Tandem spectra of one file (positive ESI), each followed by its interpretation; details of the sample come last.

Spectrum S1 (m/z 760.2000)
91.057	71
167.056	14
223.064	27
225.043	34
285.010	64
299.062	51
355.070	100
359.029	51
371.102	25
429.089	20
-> Reads as siloxane background ion. Retention 12.7 min.

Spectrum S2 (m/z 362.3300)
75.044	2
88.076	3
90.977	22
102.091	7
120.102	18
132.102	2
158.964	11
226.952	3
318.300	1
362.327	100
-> By mass alone: 132.102 C6H14NO2+, 120.102 C5H14NO2+, 102.091 C5H12NO+, 88.076 C4H10NO+, 75.044 C3H7O2+. Formula: undetermined. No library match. Retention 12.8 min.

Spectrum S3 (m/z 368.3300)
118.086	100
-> Best ion formula, uncertain: C24H43NNa+. This ion alone may not settle the call. Retention 12.2 min.

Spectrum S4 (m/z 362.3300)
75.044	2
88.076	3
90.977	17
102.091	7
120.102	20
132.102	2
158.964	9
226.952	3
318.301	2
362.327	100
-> By mass alone: 132.102 C6H14NO2+, 120.102 C5H14NO2+, 102.091 C5H12NO+, 88.076 C4H10NO+, 75.044 C3H7O2+. Formula: undetermined. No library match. Retention 12.6 min.

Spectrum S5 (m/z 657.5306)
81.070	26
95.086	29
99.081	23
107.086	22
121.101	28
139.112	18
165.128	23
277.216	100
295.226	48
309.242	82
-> Best ion formula, uncertain: C38H73O8+. Retention 12.2 min.
Peak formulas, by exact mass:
81.070: C6H9+
95.086: C7H11+
99.081: C6H11O+
107.086: C8H11+
121.101: C9H13+
139.112: C9H15O+
165.128: C11H17O+
277.216: C18H29O2+
295.226: C18H31O3+

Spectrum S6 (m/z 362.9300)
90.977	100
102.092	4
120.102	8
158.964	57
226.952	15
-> Reads as salt cluster ion (C2H9O10SNa6+). Retention 12.6 min.

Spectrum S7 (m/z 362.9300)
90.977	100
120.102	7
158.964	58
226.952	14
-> Reads as salt cluster ion (C2H9O10SNa6+). Retention 12.7 min.

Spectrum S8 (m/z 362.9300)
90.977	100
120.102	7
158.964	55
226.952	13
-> Reads as salt cluster ion (C2H9O10SNa6+). Retention 12.9 min.

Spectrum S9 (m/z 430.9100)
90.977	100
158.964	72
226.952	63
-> Reads as inorganic or metal-containing ion. Retention 12.7 min.

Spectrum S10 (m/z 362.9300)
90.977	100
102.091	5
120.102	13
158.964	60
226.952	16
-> Reads as salt cluster ion (C2H9O10SNa6+). Retention 12.5 min.

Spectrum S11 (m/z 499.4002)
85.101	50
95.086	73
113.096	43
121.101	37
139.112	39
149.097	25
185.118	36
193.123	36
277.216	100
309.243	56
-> Tentative formulas, best first: C29H55O6+ 0.91. If right, neutral C29H54O6, [M+H]+. Assuming C29H55O6+: assigned ions: 309.243 C19H33O3+, 193.123 C12H17O2+, 185.118 C10H17O3+, 149.097 C10H13O+, 139.112 C9H15O+, 121.101 C9H13+, 113.096 C7H13O+, 95.086 C7H11+, 85.101 C6H13+. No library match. Retention 11.8 min.

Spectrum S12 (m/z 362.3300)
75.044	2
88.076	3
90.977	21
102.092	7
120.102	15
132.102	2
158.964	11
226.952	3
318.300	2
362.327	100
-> By mass alone: 132.102 C6H14NO2+, 120.102 C5H14NO2+, 102.092 C5H12NO+, 88.076 C4H10NO+, 75.044 C3H7O2+. Formula: undetermined. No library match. Retention 12.9 min.

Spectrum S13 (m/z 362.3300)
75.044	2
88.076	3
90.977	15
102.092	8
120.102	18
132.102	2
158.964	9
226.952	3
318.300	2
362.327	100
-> By mass alone: 132.102 C6H14NO2+, 120.102 C5H14NO2+, 102.092 C5H12NO+, 88.076 C4H10NO+, 75.044 C3H7O2+. Formula: undetermined. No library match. Retention 12.4 min.

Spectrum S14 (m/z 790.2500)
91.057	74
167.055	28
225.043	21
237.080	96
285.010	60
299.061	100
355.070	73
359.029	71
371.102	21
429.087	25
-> Reads as siloxane background ion. Retention 12.9 min.

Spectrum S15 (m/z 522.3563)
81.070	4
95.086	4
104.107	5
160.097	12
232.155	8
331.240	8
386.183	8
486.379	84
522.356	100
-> Neutral losses: HCl to 486.379. By mass alone: 160.097 C7H14NO3+, 104.107 C5H14NO+. Formula: undetermined. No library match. Retention 12.6 min.

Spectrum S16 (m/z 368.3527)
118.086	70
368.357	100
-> By mass alone: 118.086 C5H12NO2+. Tentative formulas, best first: C23H46NO2+ 0.87. If right, neutral C23H45NO2, [M+H]+. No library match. Retention 12.4 min.

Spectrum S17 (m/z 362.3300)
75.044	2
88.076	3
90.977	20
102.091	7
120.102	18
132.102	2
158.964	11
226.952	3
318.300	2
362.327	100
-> By mass alone: 132.102 C6H14NO2+, 120.102 C5H14NO2+, 102.091 C5H12NO+, 88.076 C4H10NO+, 75.044 C3H7O2+. Formula: undetermined. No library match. Retention 12.7 min.

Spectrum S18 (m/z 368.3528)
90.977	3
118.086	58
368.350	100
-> By mass alone: 118.086 C5H12NO2+. Tentative formulas, best first: C23H46NO2+ 0.78. If right, neutral C23H45NO2, [M+H]+. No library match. Retention 12.8 min.

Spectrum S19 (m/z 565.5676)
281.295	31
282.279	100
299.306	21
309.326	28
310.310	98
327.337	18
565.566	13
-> Likely N-[2-(hexadecanoylamino)ethyl]octadecanamide, CCCCCCCCCCCCCCCCCC(=O)NCCNC(=O)CCCCCCCCCCCCCCC or a close isomer (C36H72N2O2, [M+H]+). Likely class: Fatty Acyls. Retention 12.6 min.
Candidates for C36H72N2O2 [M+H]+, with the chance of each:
N-[2-(hexadecanoylamino)ethyl]octadecanamide, CCCCCCCCCCCCCCCCCC(=O)NCCNC(=O)CCCCCCCCCCCCCCC (0.73)
none of these (0.27)
Peak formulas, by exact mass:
281.295: C18H37N2+
282.279: C18H36NO+
299.306: C18H39N2O+
309.326: C20H41N2+
310.310: C20H40NO+
327.337: C20H43N2O+
565.566: precursor

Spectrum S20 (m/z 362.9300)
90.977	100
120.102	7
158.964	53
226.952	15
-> Reads as salt cluster ion (C2H9O10SNa6+). Retention 12.8 min.

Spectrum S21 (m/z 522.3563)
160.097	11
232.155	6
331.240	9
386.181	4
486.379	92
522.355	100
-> Neutral losses: HCl to 486.379. By mass alone: 160.097 C7H14NO3+. Formula: undetermined. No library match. Retention 12.8 min.

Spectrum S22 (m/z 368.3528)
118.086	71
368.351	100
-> Best ion formula, uncertain: C23H46NO2+. Retention 12.7 min.
Peak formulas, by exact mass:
118.086: C5H12NO2+
368.351: precursor

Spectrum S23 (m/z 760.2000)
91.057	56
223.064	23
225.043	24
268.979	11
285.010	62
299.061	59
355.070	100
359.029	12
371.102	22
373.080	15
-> Reads as siloxane background ion. Retention 12.9 min.

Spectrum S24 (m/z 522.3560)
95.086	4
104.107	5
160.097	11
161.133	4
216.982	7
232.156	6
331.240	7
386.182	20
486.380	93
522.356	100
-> Neutral losses: HCl to 486.380. By mass alone: 160.097 C7H14NO3+. Formula: undetermined. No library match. Retention 12.4 min.

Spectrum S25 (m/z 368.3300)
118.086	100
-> Best ion formula, uncertain: C24H43NNa+. This ion alone may not settle the call. Retention 12.2 min.

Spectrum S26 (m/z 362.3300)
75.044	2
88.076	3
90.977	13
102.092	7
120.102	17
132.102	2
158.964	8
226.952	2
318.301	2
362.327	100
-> By mass alone: 132.102 C6H14NO2+, 120.102 C5H14NO2+, 102.092 C5H12NO+, 88.076 C4H10NO+, 75.044 C3H7O2+. Formula: undetermined. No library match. Retention 12.5 min.

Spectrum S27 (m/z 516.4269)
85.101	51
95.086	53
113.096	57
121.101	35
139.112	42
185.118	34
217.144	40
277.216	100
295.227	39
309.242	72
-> Best ion formula, uncertain: C29H58NO6+. This ion alone may not settle the call. Retention 11.8 min.
Peak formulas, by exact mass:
85.101: C6H13+
95.086: C7H11+
113.096: C7H13O+
121.101: C9H13+
139.112: C9H15O+
185.118: C10H17O3+
217.144: C11H21O4+
277.216: C18H29O2+

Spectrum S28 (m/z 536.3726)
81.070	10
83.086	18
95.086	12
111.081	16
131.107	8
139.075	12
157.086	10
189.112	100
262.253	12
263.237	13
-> By mass alone: 157.086 C8H13O3+, 131.107 C7H15O2+, 111.081 C7H11O+, 95.086 C7H11+, 83.086 C6H11+, 81.070 C6H9+. Tentative formulas, best first: C27H55NO7P+ 0.49. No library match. Retention 11.8 min.

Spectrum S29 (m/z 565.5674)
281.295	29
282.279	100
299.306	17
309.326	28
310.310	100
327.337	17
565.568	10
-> Likely N-[2-(hexadecanoylamino)ethyl]octadecanamide, CCCCCCCCCCCCCCCCCC(=O)NCCNC(=O)CCCCCCCCCCCCCCC or a close isomer (C36H72N2O2, [M+H]+). Likely class: Fatty Acyls. Retention 12.5 min.
Candidates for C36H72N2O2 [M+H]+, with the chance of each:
N-[2-(hexadecanoylamino)ethyl]octadecanamide, CCCCCCCCCCCCCCCCCC(=O)NCCNC(=O)CCCCCCCCCCCCCCC (0.73)
none of these (0.27)
Peak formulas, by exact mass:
281.295: C18H37N2+
282.279: C18H36NO+
299.306: C18H39N2O+
309.326: C20H41N2+
310.310: C20H40NO+
327.337: C20H43N2O+
565.568: precursor

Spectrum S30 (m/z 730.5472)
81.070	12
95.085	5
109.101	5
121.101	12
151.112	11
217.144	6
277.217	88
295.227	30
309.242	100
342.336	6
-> Best ion formula, uncertain: C40H76NO10+. This spectrum alone may not be enough to confirm it. Retention 12.0 min.
Peak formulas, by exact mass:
81.070: C6H9+
95.085: C7H11+
109.101: C8H13+
121.101: C9H13+
151.112: C10H15O+
217.144: C11H21O4+
277.217: C18H29O2+
295.227: C18H31O3+
309.242: C19H33O3+
342.336: C21H44NO2+

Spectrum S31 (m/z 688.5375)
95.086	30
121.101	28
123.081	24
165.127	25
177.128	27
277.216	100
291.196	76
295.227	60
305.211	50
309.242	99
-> By mass alone: 165.127 C11H17O+, 123.081 C8H11O+, 121.101 C9H13+, 95.086 C7H11+. Formula: undetermined. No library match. Retention 11.8 min.

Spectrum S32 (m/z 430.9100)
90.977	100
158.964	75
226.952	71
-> Reads as inorganic or metal-containing ion. Retention 12.9 min.

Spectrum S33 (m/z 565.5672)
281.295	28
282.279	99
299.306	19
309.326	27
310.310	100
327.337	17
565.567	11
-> Likely N-[2-(hexadecanoylamino)ethyl]octadecanamide, CCCCCCCCCCCCCCCCCC(=O)NCCNC(=O)CCCCCCCCCCCCCCC or a close isomer (C36H72N2O2, [M+H]+). Likely class: Fatty Acyls. Retention 12.4 min.
Candidates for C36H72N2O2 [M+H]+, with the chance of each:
N-[2-(hexadecanoylamino)ethyl]octadecanamide, CCCCCCCCCCCCCCCCCC(=O)NCCNC(=O)CCCCCCCCCCCCCCC (0.73)
none of these (0.27)
Peak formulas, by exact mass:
281.295: C18H37N2+
282.279: C18H36NO+
299.306: C18H39N2O+
309.326: C20H41N2+
310.310: C20H40NO+
327.337: C20H43N2O+
565.567: precursor

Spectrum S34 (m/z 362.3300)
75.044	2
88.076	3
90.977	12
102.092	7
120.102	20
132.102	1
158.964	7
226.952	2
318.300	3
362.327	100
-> By mass alone: 132.102 C6H14NO2+, 120.102 C5H14NO2+, 102.092 C5H12NO+, 88.076 C4H10NO+, 75.044 C3H7O2+. Formula: undetermined. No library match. Retention 12.3 min.

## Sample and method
Source given for the study: environmental samples
Instrument: Q Exactive
Material: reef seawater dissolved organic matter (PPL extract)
Setting: coral reef, Moorea
Extract: solid-phase extraction (PPL)
Study: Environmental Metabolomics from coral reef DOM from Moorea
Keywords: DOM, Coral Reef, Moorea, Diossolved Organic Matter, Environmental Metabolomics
